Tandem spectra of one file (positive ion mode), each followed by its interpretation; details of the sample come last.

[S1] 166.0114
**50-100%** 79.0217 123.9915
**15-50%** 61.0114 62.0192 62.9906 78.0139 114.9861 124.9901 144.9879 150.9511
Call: No formula scored well. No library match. Elutes at 55 s.

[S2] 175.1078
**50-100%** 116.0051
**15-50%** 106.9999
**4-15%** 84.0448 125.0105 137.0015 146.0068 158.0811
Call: Best ion formula, uncertain: C7H15N2O3+. Much of the strong signal is not assigned to this ion. Elutes at 18 s.

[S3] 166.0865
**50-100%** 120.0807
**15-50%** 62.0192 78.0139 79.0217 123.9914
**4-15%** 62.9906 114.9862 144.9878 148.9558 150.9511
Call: Tentatively Phenylalanine, NC(Cc1ccccc1)C(=O)O (C9H11NO2, [M+H]+). Much of the strong signal is not assigned to this ion. Elutes at 34 s.

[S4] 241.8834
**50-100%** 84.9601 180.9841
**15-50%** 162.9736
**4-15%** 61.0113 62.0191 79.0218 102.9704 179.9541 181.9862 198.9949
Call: Likely inorganic or metal-containing ion. Elutes at 16 s.

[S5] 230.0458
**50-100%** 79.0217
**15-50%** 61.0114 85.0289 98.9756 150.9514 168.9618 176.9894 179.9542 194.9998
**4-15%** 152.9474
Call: No formula scored well. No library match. Elutes at 20 s.

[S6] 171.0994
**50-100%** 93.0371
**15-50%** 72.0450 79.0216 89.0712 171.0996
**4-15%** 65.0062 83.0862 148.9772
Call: No formula scored well. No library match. Elutes at 65 s.

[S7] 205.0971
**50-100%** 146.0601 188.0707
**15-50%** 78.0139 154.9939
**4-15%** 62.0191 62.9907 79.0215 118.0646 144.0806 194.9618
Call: [M+H]+ of C11H12N2O2, probably Tryptophan, NC(Cc1c[nH]c2ccccc12)C(=O)O. Elutes at 48 s.
Structure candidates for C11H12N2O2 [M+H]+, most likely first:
  Tryptophan, NC(Cc1c[nH]c2ccccc12)C(=O)O (0.80)
  other (0.20)
Peaks:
  118.0646: C8H8N+
  144.0806: C10H10N+
  146.0601: C9H8NO+
  188.0707: C11H10NO2+

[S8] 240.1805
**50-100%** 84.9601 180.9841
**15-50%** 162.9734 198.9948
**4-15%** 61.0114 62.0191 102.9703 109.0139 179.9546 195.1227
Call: Best ion formula, uncertain: C10H26NO5+. This spectrum alone may not be enough to confirm it. Much of the strong signal is not assigned to this ion. Elutes at 38 s.

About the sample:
Mass spectrometer: LTQ Orbitrap
Preparation in this study: Purified compounds analysed on an LTQ Orbitrap in positive mode.
Material: purified plant natural compounds
Method: LTQ Orbitrap, positive mode
Run type: standard
Data set: MSMS-Chooser-[PF077-STDS-01]
Keywords: Natural Products, Plant isolated compounds
